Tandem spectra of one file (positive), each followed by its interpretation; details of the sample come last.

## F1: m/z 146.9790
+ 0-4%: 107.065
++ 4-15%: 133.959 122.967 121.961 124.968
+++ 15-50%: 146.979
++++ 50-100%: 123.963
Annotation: Reads as inorganic or metal-containing ion. Retention time: 9.9 min.

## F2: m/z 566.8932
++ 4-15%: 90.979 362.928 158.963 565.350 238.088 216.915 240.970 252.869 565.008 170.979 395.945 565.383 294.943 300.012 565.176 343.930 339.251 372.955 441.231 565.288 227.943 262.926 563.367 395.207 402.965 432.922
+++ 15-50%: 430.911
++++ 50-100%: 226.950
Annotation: Reads as inorganic or metal-containing ion. A better scan would help confirm this. Retention time: 10.0 min.

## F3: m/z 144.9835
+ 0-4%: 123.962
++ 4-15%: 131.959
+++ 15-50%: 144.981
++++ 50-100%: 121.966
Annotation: Best ion formula, uncertain: C5H2N2NaS+. A better scan would help confirm this. Some main peaks are unassigned, so the spectrum may be mixed. Retention time: 10.0 min.

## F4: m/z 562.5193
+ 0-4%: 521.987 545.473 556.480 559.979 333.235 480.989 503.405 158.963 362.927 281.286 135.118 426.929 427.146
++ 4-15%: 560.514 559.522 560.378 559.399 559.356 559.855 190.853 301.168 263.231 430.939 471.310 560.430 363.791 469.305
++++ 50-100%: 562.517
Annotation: Best ion formula, uncertain: C36H68NO3+. A better scan would help confirm this. Retention time: 10.0 min.

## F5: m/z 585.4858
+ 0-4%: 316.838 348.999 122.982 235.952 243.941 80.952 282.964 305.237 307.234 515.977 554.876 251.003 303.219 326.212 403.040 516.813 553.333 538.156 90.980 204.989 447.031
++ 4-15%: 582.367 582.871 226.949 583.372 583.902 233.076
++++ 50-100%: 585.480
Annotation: Ion formula C36H66NaO4+; adduct and structure open. A better scan would help confirm this. Retention time: 10.1 min.

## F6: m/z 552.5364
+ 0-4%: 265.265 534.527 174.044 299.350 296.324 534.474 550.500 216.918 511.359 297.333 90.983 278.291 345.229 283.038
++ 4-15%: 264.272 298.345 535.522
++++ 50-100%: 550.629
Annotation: Ion formula C35H70NO3+; adduct and structure open. A better scan would help confirm this. Some main peaks are unassigned, so the spectrum may be mixed. Retention time: 10.1 min.

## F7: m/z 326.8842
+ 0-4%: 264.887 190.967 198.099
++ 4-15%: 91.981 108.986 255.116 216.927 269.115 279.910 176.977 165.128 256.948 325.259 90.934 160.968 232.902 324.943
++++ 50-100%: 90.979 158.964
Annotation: Reads as inorganic or metal-containing ion. Retention time: 10.1 min.

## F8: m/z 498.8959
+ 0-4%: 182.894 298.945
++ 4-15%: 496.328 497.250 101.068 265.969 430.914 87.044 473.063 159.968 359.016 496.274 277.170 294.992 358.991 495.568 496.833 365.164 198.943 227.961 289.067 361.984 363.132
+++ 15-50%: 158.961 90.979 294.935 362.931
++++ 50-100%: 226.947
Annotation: Reads as inorganic or metal-containing ion. Retention time: 10.1 min.

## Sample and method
Source: Homo sapiens
Mass spectrometer: impact
Method: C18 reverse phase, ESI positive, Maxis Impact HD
Time: day 18
Clinical group: healthy
Material: feces
Extract: ethanol-water (9:1)
Project: Malawi Legume Study
